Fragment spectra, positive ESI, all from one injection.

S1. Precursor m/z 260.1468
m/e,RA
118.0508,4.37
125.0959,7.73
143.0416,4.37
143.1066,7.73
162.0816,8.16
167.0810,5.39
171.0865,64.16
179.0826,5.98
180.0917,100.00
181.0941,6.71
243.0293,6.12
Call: Not annotated. Observed at 0.9 min.

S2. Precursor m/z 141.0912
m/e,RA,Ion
90.9478,6.59,
93.0700,4.54,C7H9+ (loss of CH4O2)
95.0487,10.68,C6H7O+ (loss of C2H6O)
95.0838,7.73,
97.0640,100.00,C6H9O+ (loss of C2H4O)
109.0267,7.04,
112.0559,4.54,
113.0560,16.37,
113.0886,5.68,
113.9638,6.82,
117.0371,9.55,
122.0231,5.45,
123.0034,4.54,
124.0388,7.95,
135.0324,6.37,
138.0403,6.59,
141.0912,69.34,C8H13O2+ precursor
Call: Composition C8H13O2+; not identified further. This scan alone may not settle the call. Confidence 0.97. Observed at 0.6 min.

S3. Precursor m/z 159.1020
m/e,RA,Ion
95.0815,7.10,
97.0655,25.39,C6H9O+ (loss of C2H6O2)
99.0786,8.33,
100.0825,4.16,
113.0935,9.03,
123.0830,5.58,
141.0911,100.00,C8H13O2+ (loss of H2O)
159.1046,14.51,
Call: C8H15O3+; most likely C8H14O3 as [M+H]+. No structure assigned. This scan alone may not settle the call. Confidence 0.92. Observed at 1.0 min.

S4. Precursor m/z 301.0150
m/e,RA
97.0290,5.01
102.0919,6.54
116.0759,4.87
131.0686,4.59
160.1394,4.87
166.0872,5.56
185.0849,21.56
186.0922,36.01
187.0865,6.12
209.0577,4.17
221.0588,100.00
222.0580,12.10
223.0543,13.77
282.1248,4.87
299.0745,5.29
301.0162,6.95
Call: Precursor loses SO3 to 221.0588. By mass alone: 97.0290 C5H5O2+. Observed at 0.5 min.

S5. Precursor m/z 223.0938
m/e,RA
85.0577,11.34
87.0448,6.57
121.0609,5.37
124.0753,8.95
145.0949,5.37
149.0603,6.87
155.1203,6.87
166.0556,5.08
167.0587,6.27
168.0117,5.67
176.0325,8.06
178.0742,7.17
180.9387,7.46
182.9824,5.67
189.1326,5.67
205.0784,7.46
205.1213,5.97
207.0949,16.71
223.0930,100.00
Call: Ion formula probably C10H16NaO4+. This scan alone may not settle the call. Observed at 1.1 min.

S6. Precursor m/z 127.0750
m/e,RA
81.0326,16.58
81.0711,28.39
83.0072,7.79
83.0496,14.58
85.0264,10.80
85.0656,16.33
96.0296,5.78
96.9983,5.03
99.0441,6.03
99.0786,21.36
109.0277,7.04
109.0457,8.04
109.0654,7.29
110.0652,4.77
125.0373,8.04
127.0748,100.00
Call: Composition C7H11O2+; not identified further. This scan alone may not settle the call. Observed at 0.6 min.

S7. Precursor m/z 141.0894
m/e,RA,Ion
81.0702,6.60,C6H9+ (loss of C2H4O2)
83.0491,5.43,C5H7O+ (loss of C3H6O)
95.0869,11.55,
96.0899,5.43,
97.0645,100.00,C6H9O+ (loss of C2H4O)
99.9441,6.60,
100.0370,6.37,
107.0876,4.48,
108.0910,4.95,
109.0412,20.52,
112.0086,4.72,
113.0953,20.29,C7H13O+ (loss of CO)
113.9630,5.66,
116.0005,6.37,
118.0445,44.09,
119.0498,5.43,
120.0300,7.78,
121.0545,4.95,
123.0797,20.75,C8H11O+ (loss of H2O)
125.0250,7.78,
125.0999,4.48,
126.0459,6.13,
127.0470,12.03,
135.0474,5.90,
141.0901,76.17,C8H13O2+ precursor
Call: C8H13O2+; most likely C8H12O2 as [M+H]+. No structure assigned. Confidence 0.75. Observed at 1.0 min.

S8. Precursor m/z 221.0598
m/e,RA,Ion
81.0680,8.77,
85.0283,4.68,
90.0558,6.14,
108.0708,6.14,
116.0012,6.73,C3H3ClN3+ (loss of C7H7N)
132.0597,5.85,
144.0672,4.97,
146.0623,11.69,
149.1020,8.18,
151.0741,5.55,
159.0775,7.02,
167.0772,9.65,
167.1020,7.89,
179.9856,7.89,
185.0822,34.79,C10H9N4+ (loss of HCl)
185.1151,6.73,
186.0901,81.30,C10H10N4+•
204.0258,7.02,
206.0532,11.69,
221.0579,100.00,C10H10ClN4+ precursor
Call: C10H10ClN4+; most likely C10H9ClN4 as [M+H]+. No structure assigned. This scan alone may not settle the call. Confidence 0.86. Observed at 0.7 min.
Candidates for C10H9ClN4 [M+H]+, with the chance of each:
- 4-N-(6-chloropyridazin-3-yl)benzene-1,4-diamine, Nc1ccc(Nc2ccc(Cl)nn2)cc1, p=0.23
- 4-N-(5-chloropyrimidin-2-yl)benzene-1,4-diamine, Nc1ccc(Nc2ncc(Cl)cn2)cc1, p=0.03
- Nc1ccc(Nc2nccc(Cl)n2)cc1 (in silico), p=0.03
- none of these, p=0.71

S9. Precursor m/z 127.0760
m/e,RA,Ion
81.0328,13.83,C5H5O+ (loss of C2H6O)
81.0703,26.32,C6H9+ (loss of CH2O2)
83.0485,5.58,C5H7O+ (loss of C2H4O)
85.0281,21.55,C4H5O2+ (loss of C3H6)
85.0656,17.82,C5H9O+ (loss of C2H2O)
99.0780,23.13,
109.0291,5.85,
109.0658,6.38,
112.0236,8.78,
127.0760,100.00,C7H11O2+ precursor
Call: C7H11O2+; most likely C7H10O2 as [M+H]+. No structure assigned. Confidence 0.81. Observed at 0.6 min.
Candidates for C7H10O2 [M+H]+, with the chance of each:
- CC1CC(C)C(=O)C1=O, p=0.20
- 1-cyclopropyl-3-hydroxy-2-methylprop-2-en-1-one, CC(=CO)C(=O)C1CC1, p=0.06
- 4-methylidene-2-prop-1-en-2-yl-1,3-dioxolane, C=C1COC(C(=C)C)O1, p=0.05
- none of these, p=0.69

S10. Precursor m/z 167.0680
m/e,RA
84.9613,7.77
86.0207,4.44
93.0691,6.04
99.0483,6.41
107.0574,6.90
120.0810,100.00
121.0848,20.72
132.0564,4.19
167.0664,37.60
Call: By mass alone: 93.0691 C7H9+. Observed at 0.5 min.

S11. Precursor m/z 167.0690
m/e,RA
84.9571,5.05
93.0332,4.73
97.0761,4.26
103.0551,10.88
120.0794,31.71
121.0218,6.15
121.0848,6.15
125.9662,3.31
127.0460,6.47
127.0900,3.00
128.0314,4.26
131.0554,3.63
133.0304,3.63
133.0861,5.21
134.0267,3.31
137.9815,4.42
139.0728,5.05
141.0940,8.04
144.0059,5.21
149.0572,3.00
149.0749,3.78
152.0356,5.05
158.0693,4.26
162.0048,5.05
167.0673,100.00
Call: Precursor loses CO to 139.0728. By mass alone: 97.0761 C5H9N2+, 93.0332 C6H5O+. Observed at 0.6 min.

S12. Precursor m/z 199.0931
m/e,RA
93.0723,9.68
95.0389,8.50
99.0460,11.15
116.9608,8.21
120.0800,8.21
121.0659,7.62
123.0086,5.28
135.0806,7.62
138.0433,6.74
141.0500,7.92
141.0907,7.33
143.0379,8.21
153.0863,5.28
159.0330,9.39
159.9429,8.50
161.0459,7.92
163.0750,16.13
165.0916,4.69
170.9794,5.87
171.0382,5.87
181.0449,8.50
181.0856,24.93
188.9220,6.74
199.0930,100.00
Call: Precursor loses CH2O2 to 153.0863. By mass alone: 120.0800 C8H10N+. Observed at 0.7 min.

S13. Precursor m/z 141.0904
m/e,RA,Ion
95.0523,15.91,
95.0860,5.51,C7H11+ (loss of CH2O2)
97.0647,100.00,C6H9O+ (loss of C2H4O)
98.0669,5.81,
100.9427,8.56,
109.0640,10.71,C7H9O+ (loss of CH4O)
110.0094,10.40,
111.0418,6.12,
112.0305,10.09,
113.0629,5.51,
113.0906,7.03,
122.0193,5.51,
123.0653,5.81,
124.0377,13.76,
125.0613,6.42,
126.0275,6.42,
136.9512,5.20,
141.0910,62.40,C8H13O2+ precursor
Call: Ion formula probably C8H13O2+. Confidence 0.62. Observed at 0.7 min.

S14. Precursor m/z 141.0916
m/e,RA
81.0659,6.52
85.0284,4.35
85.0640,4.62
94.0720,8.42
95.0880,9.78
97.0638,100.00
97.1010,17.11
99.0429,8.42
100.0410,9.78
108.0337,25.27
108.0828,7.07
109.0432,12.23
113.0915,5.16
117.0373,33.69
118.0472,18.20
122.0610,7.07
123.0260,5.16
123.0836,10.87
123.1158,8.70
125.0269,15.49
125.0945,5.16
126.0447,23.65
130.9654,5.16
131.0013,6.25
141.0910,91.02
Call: Composition C8H13O2+; not identified further. This scan alone may not settle the call. Observed at 1.0 min.

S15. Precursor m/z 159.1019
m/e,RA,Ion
80.9795,5.55,
81.0709,22.95,
95.0876,6.28,
96.0897,5.80,
97.0649,54.83,C6H9O+ (loss of C2H6O2)
99.0836,5.55,
123.0815,6.04,
125.0013,4.83,
128.9475,4.59,
135.0074,6.76,
141.0916,100.00,C8H13O2+ (loss of H2O)
159.1034,19.32,
Call: C8H15O3+; most likely C8H14O3 as [M+H]+. No structure assigned. This scan alone may not settle the call. Confidence 0.90. Observed at 1.0 min.

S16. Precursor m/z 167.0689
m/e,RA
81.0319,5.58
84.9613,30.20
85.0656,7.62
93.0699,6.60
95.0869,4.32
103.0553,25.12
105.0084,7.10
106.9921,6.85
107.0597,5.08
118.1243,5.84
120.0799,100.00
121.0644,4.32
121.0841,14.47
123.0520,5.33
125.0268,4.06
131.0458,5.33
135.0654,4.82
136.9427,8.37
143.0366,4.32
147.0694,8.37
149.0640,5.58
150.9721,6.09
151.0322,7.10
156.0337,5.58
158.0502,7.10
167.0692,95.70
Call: By mass alone: 107.0597 C6H7N2+, 93.0699 C7H9+. Observed at 0.6 min.

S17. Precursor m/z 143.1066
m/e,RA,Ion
81.0704,5.90,C6H9+ (loss of C2H6O2)
85.0638,9.34,C5H9O+ (loss of C3H6O)
97.0652,3.67,C6H9O+ (loss of C2H6O)
97.1000,15.36,C7H13+ (loss of CH2O2)
107.0853,27.81,C8H11+ (loss of 2 H2O)
125.0960,76.51,C8H13O+ (loss of H2O)
125.1329,4.45,
127.1142,3.45,
140.9827,3.34,
143.1071,100.00,C8H15O2+ precursor
Call: C8H15O2+; most likely C8H14O2 as [M+H]+. No structure assigned. This scan alone may not settle the call. Confidence 0.74. Observed at 0.8 min.

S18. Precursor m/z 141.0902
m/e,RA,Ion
94.0665,4.06,
95.0469,5.27,
96.0755,5.68,
97.0289,8.72,C5H5O2+ (loss of C3H8)
97.0652,100.00,C6H9O+ (loss of C2H4O)
98.9844,6.29,
113.0611,7.91,
118.0299,11.36,
124.0376,8.11,
125.0573,4.06,
129.9956,7.71,
141.0904,82.13,C8H13O2+ precursor
Call: Composition C8H13O2+; not identified further. This scan alone may not settle the call. Confidence 0.96. Observed at 0.5 min.

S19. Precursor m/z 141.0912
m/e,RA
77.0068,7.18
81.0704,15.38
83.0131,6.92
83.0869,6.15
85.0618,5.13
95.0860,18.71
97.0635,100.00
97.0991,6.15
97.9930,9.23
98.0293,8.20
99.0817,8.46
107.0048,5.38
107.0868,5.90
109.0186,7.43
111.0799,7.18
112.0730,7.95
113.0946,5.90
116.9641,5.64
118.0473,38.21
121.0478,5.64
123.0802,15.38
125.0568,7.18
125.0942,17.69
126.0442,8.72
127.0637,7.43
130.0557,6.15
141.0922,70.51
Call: Composition C8H13O2+; not identified further. Observed at 1.0 min.
